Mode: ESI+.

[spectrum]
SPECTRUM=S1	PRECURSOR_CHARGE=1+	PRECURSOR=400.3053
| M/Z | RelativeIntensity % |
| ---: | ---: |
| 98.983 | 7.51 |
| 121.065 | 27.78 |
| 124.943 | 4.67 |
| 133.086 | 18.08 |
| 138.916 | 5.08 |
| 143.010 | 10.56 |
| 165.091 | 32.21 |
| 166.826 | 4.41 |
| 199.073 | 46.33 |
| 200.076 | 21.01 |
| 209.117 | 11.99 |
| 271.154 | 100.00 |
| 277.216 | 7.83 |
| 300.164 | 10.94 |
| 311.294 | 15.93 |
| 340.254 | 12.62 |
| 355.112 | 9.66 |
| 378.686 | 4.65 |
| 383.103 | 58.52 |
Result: [M+NH4]+ of C22H38O5; best candidate, uncertain: Triton X-45(n=4), CC(C)(C)CC(C)(C)c1ccc(OCCOCCOCCOCCO)cc1. Likely class: Benzene and substituted derivatives. Retention time: 6.3 min.
Candidates for C22H38O5 [M+NH4]+, with the chance of each: Triton X-45(n=4), CC(C)(C)CC(C)(C)c1ccc(OCCOCCOCCOCCO)cc1 (0.69); not listed (0.31)
Assigned peaks: 311.294 = C20H39O2+ (C2H3NO3 lost); 271.154 = C14H23O5+; 209.117 = C12H17O3+; 165.091 = C10H13O2+; 121.065 = C8H9O+

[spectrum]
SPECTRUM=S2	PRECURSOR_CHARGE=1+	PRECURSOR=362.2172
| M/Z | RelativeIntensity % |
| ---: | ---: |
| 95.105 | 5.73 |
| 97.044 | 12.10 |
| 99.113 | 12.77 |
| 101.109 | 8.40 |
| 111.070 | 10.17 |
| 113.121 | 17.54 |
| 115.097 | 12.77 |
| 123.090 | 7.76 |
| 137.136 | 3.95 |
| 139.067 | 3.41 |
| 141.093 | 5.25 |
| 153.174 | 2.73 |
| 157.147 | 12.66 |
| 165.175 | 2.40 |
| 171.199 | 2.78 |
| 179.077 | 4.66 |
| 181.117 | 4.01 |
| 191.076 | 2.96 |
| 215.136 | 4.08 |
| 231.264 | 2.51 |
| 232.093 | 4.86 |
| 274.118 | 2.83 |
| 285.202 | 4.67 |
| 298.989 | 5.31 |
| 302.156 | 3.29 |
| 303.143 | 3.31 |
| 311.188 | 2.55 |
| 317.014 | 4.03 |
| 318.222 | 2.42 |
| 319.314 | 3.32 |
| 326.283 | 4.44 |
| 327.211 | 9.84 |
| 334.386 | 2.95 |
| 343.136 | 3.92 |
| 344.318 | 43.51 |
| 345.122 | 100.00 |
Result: Composition C17H32NO7+; not identified further. A better scan would help confirm this. Some main peaks are unassigned, so the spectrum may be mixed. Retention time: 5.8 min.

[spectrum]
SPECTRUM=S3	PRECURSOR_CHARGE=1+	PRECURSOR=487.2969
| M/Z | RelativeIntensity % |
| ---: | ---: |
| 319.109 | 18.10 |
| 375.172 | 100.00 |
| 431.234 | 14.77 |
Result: [M+H]+ of C29H43O4P; best candidate, uncertain: CC(C)(C)c1cc2c(c(C(C)(C)C)c1)OP(=O)(O)Oc1c(cc(C(C)(C)C)cc1C(C)(C)C)C2. Likely class: Organic phosphoric acids and derivatives. Retention time: 5.8 min.
Candidates for C29H43O4P [M+H]+, with the chance of each: CC(C)(C)c1cc2c(c(C(C)(C)C)c1)OP(=O)(O)Oc1c(cc(C(C)(C)C)cc1C(C)(C)C)C2 (0.54); CC(C)(C)c1ccc2c(C(C)(C)C)c1Cc1c(C(C)(C)C)ccc(c1C(C)(C)C)OP(=O)(O)O2 (0.04); COP1(=O)Oc2c(cc(C(C)(C)C)cc2C(C)(C)C)-c2cc(C(C)(C)C)cc(C(C)(C)C)c2O1 (0.04); CC(C)(C)c1cc2c(c(C(C)(C)C)c1)Cc1c(cc(C(C)(C)C)cc1C(C)(C)C)OP(=O)(O)O2 (0.04); not listed (0.34)
Assigned peaks: 431.234 = C25H36O4P+ (C4H8 lost); 375.172 = C21H28O4P+; 319.109 = C17H20O4P+

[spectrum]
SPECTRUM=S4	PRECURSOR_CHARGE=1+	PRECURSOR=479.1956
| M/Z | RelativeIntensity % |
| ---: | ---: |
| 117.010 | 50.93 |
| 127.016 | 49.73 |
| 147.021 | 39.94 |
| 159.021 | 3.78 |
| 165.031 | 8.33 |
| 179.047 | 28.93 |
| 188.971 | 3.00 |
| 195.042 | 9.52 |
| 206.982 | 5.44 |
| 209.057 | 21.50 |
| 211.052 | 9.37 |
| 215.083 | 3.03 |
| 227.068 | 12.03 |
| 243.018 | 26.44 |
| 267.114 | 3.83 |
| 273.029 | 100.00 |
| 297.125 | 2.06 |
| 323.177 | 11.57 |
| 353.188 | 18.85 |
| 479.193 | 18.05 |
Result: Ion C21H37O8P2+, likely [M+H]+ of C21H36O8P2; structure open. Retention time: 6.5 min.
Candidates for C21H36O8P2 [M+H]+, with the chance of each: COP(=O)(OC)OCC1(CO)COP(Oc2ccc(C(C)(C)C)cc2C(C)(C)C)OC1 (in silico) (0.13); not listed (0.87)
Assigned peaks: 479.193 = precursor; 353.188 = C19H30O4P+; 323.177 = C18H28O3P+; 273.029 = C7H15O7P2+; 243.018 = C6H13O6P2+; 211.052 = C10H12O3P+; 209.057 = C7H14O5P+; 206.982 = C2H9O7P2+; 195.042 = C6H12O5P+; 179.047 = C6H12O4P+; 165.031 = C5H10O4P+; 147.021 = C5H8O3P+; 127.016 = C2H8O4P+

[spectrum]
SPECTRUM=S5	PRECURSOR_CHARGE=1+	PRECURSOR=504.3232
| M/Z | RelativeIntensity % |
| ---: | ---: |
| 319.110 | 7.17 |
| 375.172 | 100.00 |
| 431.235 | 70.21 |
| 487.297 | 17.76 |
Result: Tentative composition C29H47NO4P+. Retention time: 6.0 min.
Candidates for C29H43O4P [M+NH4]+, with the chance of each: CC(C)(C)c1cc2c(c(C(C)(C)C)c1)OP(=O)(O)Oc1c(cc(C(C)(C)C)cc1C(C)(C)C)C2 (0.47); not listed (0.53)
Assigned peaks: 487.297 = C29H44O4P+ (NH3 lost); 431.235 = C25H36O4P+ (C4H11N lost); 375.172 = C21H28O4P+; 319.110 = C17H20O4P+

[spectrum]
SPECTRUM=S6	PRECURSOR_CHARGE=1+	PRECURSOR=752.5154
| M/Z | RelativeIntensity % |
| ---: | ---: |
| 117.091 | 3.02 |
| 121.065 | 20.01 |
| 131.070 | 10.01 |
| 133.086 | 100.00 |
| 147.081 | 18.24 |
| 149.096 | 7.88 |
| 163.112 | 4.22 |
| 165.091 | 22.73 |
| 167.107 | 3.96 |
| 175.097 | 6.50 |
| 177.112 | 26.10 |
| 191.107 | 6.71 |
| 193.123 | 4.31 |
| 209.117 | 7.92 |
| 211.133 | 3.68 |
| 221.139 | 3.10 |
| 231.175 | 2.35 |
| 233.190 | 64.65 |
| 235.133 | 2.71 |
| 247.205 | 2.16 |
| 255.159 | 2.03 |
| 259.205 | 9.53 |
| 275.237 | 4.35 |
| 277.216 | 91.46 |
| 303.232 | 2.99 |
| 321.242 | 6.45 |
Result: [M+NH4]+ of C38H70O13; a weak lead is CC(C)(C)CC(C)(C)c1ccc(OCCOCCOCCOCCOCCOCCOCCOCCOCCOCCOCCOCCO)cc1 or something close to it. Retention time: 5.6 min.
Candidates for C38H70O13 [M+NH4]+, with the chance of each: CC(C)(C)CC(C)(C)c1ccc(OCCOCCOCCOCCOCCOCCOCCOCCOCCOCCOCCOCCO)cc1 (0.42); CCCCCCCCc1ccc(OCCOCCOCCOCCOCCOCCOCCOCCOCCOCCOCCOCCO)cc1 (0.17); not listed (0.41)
Assigned peaks: 321.242 = C20H33O3+; 277.216 = C18H29O2+; 275.237 = C19H31O+; 259.205 = C18H27O+; 233.190 = C16H25O+; 209.117 = C12H17O3+; 193.123 = C12H17O2+; 191.107 = C12H15O2+; 177.112 = C8H17O4+; 175.097 = C8H15O4+; 165.091 = C10H13O2+; 163.112 = C11H15O+; 149.096 = C10H13O+; 147.081 = C10H11O+; 133.086 = C6H13O3+; 131.070 = C6H11O3+; 121.065 = C8H9O+

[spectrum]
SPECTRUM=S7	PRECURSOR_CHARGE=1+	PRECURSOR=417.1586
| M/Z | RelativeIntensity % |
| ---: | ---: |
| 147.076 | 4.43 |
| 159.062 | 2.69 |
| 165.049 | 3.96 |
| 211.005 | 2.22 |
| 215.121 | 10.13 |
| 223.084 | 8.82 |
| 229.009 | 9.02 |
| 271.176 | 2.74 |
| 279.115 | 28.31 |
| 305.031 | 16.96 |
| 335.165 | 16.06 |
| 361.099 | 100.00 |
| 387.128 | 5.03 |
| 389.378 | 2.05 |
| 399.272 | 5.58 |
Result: Tentative composition C19H31O6P2+. A better scan would help confirm this. Retention time: 6.5 min.

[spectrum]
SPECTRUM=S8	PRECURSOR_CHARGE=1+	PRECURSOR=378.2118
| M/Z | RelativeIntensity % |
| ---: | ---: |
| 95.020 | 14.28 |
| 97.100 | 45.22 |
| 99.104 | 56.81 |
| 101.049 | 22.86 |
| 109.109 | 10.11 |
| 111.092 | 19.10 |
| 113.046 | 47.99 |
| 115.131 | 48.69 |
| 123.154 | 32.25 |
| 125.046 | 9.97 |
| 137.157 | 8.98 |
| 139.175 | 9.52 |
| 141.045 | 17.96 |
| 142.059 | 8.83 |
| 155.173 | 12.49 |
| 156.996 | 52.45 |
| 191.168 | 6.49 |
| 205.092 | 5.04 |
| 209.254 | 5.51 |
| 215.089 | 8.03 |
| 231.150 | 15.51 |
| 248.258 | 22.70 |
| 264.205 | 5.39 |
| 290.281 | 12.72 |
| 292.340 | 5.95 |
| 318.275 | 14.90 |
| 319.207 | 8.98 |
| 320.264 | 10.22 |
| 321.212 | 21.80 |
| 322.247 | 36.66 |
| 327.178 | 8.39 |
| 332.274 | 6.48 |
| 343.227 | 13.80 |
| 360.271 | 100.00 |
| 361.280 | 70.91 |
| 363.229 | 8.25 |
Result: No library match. No formula scored well. Low-mass fragments fit 141.045 C9H5N2+, 111.092 C6H11N2+. Retention time: 5.9 min.

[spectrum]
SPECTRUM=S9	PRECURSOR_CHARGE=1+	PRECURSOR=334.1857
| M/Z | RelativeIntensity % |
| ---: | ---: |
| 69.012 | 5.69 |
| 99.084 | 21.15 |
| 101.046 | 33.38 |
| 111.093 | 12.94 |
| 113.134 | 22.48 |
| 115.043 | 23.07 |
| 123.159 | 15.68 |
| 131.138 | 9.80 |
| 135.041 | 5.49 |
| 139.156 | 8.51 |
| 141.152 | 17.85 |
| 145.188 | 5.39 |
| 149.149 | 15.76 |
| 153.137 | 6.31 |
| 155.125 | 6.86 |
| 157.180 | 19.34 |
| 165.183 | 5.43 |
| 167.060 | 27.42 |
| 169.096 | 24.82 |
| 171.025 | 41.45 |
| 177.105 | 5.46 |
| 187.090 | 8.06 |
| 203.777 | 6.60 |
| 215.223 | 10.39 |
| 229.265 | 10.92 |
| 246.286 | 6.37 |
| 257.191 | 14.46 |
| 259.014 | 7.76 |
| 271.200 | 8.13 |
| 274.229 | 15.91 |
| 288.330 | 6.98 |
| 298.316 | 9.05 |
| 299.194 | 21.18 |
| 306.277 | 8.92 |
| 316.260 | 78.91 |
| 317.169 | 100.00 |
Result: Composition C15H28NO7+; not identified further. A better scan would help confirm this. Some main peaks are unassigned, so the spectrum may be mixed. Retention time: 5.8 min.

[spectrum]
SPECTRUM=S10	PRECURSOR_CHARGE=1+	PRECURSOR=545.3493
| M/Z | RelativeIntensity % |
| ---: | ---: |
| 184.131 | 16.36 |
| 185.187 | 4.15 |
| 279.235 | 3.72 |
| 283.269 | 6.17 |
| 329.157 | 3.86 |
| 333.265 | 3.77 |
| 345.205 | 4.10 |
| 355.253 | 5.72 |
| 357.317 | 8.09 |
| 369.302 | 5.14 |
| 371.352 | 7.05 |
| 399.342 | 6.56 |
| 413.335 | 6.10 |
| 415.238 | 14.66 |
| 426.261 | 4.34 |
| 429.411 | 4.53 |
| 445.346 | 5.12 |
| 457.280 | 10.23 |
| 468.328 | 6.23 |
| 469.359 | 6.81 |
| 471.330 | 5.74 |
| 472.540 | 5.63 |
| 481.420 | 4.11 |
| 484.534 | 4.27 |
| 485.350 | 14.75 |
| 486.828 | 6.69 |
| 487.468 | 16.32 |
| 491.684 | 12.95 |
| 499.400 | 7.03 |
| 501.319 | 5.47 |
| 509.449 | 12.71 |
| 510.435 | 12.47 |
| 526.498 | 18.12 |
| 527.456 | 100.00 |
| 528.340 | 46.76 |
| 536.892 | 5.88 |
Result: Tentative composition C31H50N2O4P+. Another ion of the same compound would help confirm this. Retention time: 6.3 min.

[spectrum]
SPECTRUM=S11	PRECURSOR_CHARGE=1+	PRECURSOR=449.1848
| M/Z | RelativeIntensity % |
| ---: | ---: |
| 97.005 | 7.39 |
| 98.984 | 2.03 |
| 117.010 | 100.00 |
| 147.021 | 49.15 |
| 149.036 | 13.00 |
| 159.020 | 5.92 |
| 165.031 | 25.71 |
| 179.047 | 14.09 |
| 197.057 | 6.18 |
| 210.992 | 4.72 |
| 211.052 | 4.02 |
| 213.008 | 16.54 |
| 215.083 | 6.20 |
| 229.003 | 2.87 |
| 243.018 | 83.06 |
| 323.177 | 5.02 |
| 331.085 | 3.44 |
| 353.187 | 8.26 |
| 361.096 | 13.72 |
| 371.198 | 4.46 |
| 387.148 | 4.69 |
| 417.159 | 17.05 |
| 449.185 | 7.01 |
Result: Tentative composition C20H35O7P2+. Retention time: 6.5 min.
Assigned peaks: 449.185 = precursor; 417.159 = C19H31O6P2+ (CH4O lost); 387.148 = C18H29O5P2+ (C2H6O2 lost); 361.096 = C15H23O6P2+ (C5H12O lost); 353.187 = C19H30O4P+ (CH5O3P lost); 323.177 = C18H28O3P+; 243.018 = C6H13O6P2+; 215.083 = C10H16O3P+; 213.008 = C5H11O5P2+; 211.052 = C10H12O3P+; 210.992 = C5H9O5P2+; 179.047 = C6H12O4P+; 165.031 = C5H10O4P+; 159.020 = C6H8O3P+; 149.036 = C5H10O3P+; 147.021 = C5H8O3P+; 97.005 = CH6O3P+

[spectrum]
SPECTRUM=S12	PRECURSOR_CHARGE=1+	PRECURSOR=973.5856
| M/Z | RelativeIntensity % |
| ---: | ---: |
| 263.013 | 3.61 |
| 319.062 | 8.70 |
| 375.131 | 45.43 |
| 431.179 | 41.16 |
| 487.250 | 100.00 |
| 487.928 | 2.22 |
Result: Tentative composition C58H87O8P2+. A better scan would help confirm this. Retention time: 6.1 min.
Candidates for C29H43O4P [2M+H]+, with the chance of each: CC(C)(C)c1cc2c(c(C(C)(C)C)c1)OP(=O)(O)Oc1c(cc(C(C)(C)C)cc1C(C)(C)C)C2 (0.30); not listed (0.70)
Assigned peaks: 487.250 = C31H35O5+; 431.179 = C34H23+

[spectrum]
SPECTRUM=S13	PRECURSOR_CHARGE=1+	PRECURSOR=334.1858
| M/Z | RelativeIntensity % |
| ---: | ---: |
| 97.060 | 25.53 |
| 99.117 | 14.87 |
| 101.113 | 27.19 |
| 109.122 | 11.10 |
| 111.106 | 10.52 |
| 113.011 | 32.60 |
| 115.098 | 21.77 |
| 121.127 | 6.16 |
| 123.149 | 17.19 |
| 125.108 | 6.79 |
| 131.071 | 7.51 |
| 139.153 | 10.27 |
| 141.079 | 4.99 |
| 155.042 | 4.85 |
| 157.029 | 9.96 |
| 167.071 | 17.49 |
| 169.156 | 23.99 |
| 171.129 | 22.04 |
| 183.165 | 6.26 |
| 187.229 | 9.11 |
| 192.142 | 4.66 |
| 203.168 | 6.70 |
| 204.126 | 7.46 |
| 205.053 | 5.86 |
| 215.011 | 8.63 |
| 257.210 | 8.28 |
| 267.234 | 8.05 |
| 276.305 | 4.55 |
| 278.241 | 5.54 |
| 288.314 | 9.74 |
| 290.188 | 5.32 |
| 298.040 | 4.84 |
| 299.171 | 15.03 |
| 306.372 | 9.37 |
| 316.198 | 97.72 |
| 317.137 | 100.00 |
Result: Composition C15H28NO7+; not identified further. A better scan would help confirm this. Retention time: 6.5 min.

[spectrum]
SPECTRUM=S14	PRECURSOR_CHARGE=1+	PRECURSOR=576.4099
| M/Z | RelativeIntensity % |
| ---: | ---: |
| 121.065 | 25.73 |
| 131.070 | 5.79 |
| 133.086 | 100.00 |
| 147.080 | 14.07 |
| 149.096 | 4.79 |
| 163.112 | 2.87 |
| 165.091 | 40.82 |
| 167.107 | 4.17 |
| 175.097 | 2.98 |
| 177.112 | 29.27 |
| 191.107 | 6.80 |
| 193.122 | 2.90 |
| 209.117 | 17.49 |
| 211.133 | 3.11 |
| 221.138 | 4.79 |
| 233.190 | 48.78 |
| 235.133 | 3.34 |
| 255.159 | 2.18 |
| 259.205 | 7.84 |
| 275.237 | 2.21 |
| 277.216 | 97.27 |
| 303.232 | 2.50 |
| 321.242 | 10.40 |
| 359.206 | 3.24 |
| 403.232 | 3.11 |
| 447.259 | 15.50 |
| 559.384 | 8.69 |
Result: [M+NH4]+ of C30H54O9; best candidate, uncertain: Anapoe-X-114, CC(C)(C)CC(C)(C)c1ccc(OCCOCCOCCOCCOCCOCCOCCOCCO)cc1. Likely class: Benzene and substituted derivatives. Retention time: 5.8 min.
Candidates for C30H54O9 [M+NH4]+, with the chance of each: Anapoe-X-114, CC(C)(C)CC(C)(C)c1ccc(OCCOCCOCCOCCOCCOCCOCCOCCO)cc1 (0.61); not listed (0.39)
Assigned peaks: 559.384 = C30H55O9+ (NH3 lost); 447.259 = C22H39O9+; 277.216 = C18H29O2+; 259.205 = C18H27O+; 233.190 = C16H25O+; 221.138 = C10H21O5+; 209.117 = C12H17O3+; 191.107 = C12H15O2+; 177.112 = C8H17O4+; 167.107 = C10H15O2+; 165.091 = C10H13O2+; 149.096 = C10H13O+; 147.080 = C10H11O+; 133.086 = C6H13O3+; 131.070 = C6H11O3+; 121.065 = C8H9O+

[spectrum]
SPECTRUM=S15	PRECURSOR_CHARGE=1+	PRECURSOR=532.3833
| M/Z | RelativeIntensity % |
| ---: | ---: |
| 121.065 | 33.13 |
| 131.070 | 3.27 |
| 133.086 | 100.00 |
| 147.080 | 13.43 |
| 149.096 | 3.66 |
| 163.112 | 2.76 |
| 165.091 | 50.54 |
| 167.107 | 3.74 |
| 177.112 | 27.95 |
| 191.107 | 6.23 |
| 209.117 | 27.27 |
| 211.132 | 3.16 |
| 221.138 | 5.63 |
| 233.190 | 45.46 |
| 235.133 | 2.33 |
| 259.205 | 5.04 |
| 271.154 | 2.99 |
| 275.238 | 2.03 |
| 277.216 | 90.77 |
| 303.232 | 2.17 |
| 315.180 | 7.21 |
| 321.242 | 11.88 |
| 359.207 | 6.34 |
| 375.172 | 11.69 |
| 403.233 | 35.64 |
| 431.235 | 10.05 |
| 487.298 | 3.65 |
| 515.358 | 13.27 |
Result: [M+NH4]+ of C28H50O8, probably CC(C)(C)CC(C)(C)c1ccc(OCCOCCOCCOCCOCCOCCOCCO)cc1. Likely class: Benzene and substituted derivatives. Retention time: 6.0 min.
Candidates for C28H50O8 [M+NH4]+, with the chance of each: CC(C)(C)CC(C)(C)c1ccc(OCCOCCOCCOCCOCCOCCOCCO)cc1 (0.73); not listed (0.27)
Assigned peaks: 515.358 = C28H51O8+ (NH3 lost); 403.233 = C20H35O8+ (piece *c1ccc(OCCOCCOCCOCCOCCOCCOCCO)cc1); 359.207 = C18H31O7+; 315.180 = C16H27O6+; 277.216 = C18H29O2+ (piece *CCOCCOc1ccc(C(C)(C)CC(C)(C)C)cc1); 259.205 = C18H27O+; 233.190 = C16H25O+ (piece *CCOc1ccc(C(C)(C)CC(C)(C)C)cc1); 209.117 = C12H17O3+; 191.107 = C12H15O2+; 165.091 = C10H13O2+; 147.080 = C10H11O+; 121.065 = C8H9O+

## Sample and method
Sample origin: Homo sapiens
Mass spectrometer: LTQ Velos ETD
Study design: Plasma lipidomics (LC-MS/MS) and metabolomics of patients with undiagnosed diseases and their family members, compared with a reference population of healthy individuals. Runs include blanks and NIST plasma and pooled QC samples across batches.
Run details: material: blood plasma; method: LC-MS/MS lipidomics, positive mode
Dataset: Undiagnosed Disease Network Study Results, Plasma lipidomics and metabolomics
